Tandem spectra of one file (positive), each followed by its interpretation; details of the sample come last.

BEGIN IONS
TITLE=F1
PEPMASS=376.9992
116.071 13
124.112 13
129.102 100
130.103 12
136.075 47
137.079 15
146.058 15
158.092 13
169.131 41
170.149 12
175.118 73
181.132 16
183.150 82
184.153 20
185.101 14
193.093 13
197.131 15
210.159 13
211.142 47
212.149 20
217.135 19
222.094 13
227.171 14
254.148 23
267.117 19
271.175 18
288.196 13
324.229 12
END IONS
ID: Small ions: 124.112 C8H14N+, 116.071 C5H10NO2+. No confident formula. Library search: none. RT = 4.2 min

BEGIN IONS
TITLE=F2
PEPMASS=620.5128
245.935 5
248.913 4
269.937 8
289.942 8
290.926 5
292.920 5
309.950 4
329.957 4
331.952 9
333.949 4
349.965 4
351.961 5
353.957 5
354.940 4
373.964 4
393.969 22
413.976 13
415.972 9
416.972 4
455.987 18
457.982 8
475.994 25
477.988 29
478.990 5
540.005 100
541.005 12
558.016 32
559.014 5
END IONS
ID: Likely inorganic or metal-containing ion. Estimated probability 0.80. RT = 6.1 min

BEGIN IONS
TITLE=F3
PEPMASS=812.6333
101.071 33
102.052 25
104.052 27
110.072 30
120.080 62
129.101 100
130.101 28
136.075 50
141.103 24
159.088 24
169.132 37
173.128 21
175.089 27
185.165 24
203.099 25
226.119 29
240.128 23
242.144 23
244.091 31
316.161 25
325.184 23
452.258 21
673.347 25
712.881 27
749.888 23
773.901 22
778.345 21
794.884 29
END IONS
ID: Small ions: 141.103 C7H13N2O+, 120.080 C8H10N+, 101.071 C4H9N2O+. No confident formula. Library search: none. RT = 6.8 min

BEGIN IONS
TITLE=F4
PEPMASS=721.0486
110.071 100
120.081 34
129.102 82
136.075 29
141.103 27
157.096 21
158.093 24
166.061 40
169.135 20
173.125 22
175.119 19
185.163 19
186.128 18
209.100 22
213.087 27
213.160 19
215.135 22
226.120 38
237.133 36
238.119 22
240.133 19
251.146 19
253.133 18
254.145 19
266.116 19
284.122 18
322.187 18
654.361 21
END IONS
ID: Small ions: 141.103 C7H13N2O+, 120.081 C8H10N+. No confident formula. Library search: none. RT = 6.9 min

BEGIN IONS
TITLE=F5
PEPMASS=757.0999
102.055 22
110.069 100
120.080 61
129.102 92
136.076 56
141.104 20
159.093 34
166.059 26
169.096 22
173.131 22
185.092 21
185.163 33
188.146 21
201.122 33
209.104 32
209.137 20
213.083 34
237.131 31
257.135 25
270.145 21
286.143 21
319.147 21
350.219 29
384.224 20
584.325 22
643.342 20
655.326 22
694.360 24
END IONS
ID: Small ions: 120.080 C8H10N+, 102.055 C4H8NO2+. No confident formula. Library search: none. RT = 6.9 min

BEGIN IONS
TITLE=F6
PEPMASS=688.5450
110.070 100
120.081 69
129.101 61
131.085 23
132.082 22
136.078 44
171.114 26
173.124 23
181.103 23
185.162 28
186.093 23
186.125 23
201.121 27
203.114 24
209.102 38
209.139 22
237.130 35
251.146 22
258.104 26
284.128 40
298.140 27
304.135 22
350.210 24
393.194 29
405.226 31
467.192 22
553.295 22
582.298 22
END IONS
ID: Small ions: 120.081 C8H10N+. No confident formula. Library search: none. RT = 7.1 min

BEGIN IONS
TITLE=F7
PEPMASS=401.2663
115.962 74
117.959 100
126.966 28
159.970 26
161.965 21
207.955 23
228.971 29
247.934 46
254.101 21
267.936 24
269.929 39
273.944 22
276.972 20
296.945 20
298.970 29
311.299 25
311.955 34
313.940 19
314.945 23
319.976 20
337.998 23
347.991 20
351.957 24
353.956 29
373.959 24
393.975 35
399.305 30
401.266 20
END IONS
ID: Best ion formula, uncertain: C23H38NaO4+. This ion alone may not settle the call. Much of the strong signal is not assigned to this ion. RT = 10.1 min

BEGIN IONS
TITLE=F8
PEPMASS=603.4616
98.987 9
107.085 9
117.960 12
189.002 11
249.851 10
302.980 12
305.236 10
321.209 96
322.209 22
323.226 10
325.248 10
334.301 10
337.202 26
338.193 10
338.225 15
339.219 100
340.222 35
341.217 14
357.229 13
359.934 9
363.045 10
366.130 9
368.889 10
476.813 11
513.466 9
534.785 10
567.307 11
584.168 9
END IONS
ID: Best ion formula, uncertain: C37H63O6+. RT = 11.5 min

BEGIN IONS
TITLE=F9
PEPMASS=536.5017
104.109 9
110.092 8
113.094 7
133.085 7
133.982 7
165.156 9
178.164 8
182.993 7
184.093 7
184.889 16
250.252 9 C17H32N+
251.252 7
251.850 7
261.099 7
262.253 100 C18H32N+
263.253 21
264.264 18
265.277 7
279.978 7
280.261 28 C18H34NO+
281.265 7
321.052 8
340.781 7
422.813 8
441.726 7
472.767 7
474.162 7
500.512 7
END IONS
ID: A weak lead: Cer 34:2;O2, C34H65NO3, [M+H]+. Estimated probability 0.59. RT = 13.4 min

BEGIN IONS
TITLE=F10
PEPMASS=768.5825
119.089 6
121.063 7
158.987 6
164.004 13
166.065 6 C12H8N+
179.174 6
184.073 100 C5H15NO4P+
185.074 10
264.992 8
316.121 6
337.263 10
342.303 7
388.300 7 C28H38N+
395.324 6 C21H48O4P+
422.760 6
487.243 6
576.488 6
604.561 6
605.535 6
625.502 8
625.577 7
662.586 6
703.348 7
709.166 6
723.473 8
725.505 6
759.362 7
766.536 9
END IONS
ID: A weak lead: PC O-36:4, C44H82NO7P, [M+H]+. Estimated probability 0.62. RT = 13.6 min

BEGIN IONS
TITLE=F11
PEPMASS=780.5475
104.105 4
115.109 4
121.098 5
123.124 4
133.096 4
146.980 10
149.105 4
167.049 4
175.148 4
184.072 100 C5H15NO4P+
214.164 4
263.237 4
264.271 6
288.845 4
296.317 4
354.287 4
355.282 4
385.273 4
575.503 5 C37H67O4+
593.392 4
597.480 6
597.493 7
598.480 9
637.560 4
672.345 4
721.475 8 C41H70O8P+ (loss of C3H9N)
722.486 7
780.544 19 precursor
END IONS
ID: C44H79NO8P+; most likely C44H78NO8P as [M+H]+. No structure assigned. Likely class: Glycerophospholipids. Estimated probability 0.82. RT = 13.7 min

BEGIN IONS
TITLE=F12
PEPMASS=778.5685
97.064 13 C6H9O+
107.087 13
129.070 13 C10H9+
139.070 13
143.083 15
149.129 15
176.155 13
184.072 40 C5H15NO4P+
184.891 14
294.314 15 C20H40N+
307.296 16 C21H39O+
345.211 14
356.291 20
361.262 14
381.079 15
387.288 100 C25H39O3+
389.299 28
390.278 15
390.308 16
392.292 40
440.113 13
575.500 17 C37H67O4+
597.482 24
598.501 14
639.541 14
721.462 15
732.496 20
778.571 13 precursor
END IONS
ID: C45H81NO7P+; most likely C45H80NO7P as [M+H]+. No structure assigned. Likely class: Glycerophospholipids. Estimated probability 0.79. RT = 13.8 min

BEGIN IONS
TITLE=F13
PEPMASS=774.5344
91.067 12
93.070 9 C7H9+
97.901 10
119.083 9
120.965 16
129.131 11
133.103 9
147.000 11
164.010 50 C4H7NO4P+
184.072 100 C5H15NO4P+
185.071 14
226.170 8
235.239 9
244.853 10
287.241 11
302.821 9
344.225 9
387.288 45 C25H39O3+
392.287 12
430.732 9
433.247 12 C25H38O4P+
438.124 9
463.217 12
485.141 10
633.528 9 C43H69O3+
634.519 9
731.492 21
774.542 22 precursor
END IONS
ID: Best ion formula, uncertain: C45H77NO7P+. RT = 13.8 min

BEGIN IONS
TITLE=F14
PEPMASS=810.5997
121.098 6
122.967 8
124.997 6
146.983 8 C4H4O4P+
181.054 15
184.073 100 C5H15NO4P+
185.076 9
200.950 6
221.078 7
224.999 9
287.815 6
318.280 6 C21H36NO+
337.267 8
339.289 7 C21H39O3+
363.189 7
452.753 6
467.236 7
487.687 7
514.324 6 C27H49NO6P+
522.353 6 C26H53NO7P+
560.516 12 C33H71NO3P+
627.580 7 C39H80O3P+
672.412 6
748.476 8
801.423 6
807.531 6
808.012 6
810.595 13 precursor
END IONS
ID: C46H85NO8P+; most likely C46H84NO8P as [M+H]+. No structure assigned. Estimated probability 0.85. RT = 13.9 min

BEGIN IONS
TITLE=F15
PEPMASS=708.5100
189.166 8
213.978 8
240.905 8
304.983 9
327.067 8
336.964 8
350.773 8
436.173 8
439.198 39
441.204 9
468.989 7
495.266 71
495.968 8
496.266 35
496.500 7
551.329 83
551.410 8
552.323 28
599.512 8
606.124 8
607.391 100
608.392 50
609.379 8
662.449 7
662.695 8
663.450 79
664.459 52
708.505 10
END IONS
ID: Losses from the precursor: C2H7N to 663.450. No confident formula. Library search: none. RT = 14.8 min

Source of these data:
Species: Homo sapiens
Mass spectrometer: maXis
Method: aqueous extract, maXis
Material: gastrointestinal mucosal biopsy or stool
Title: Human dataset
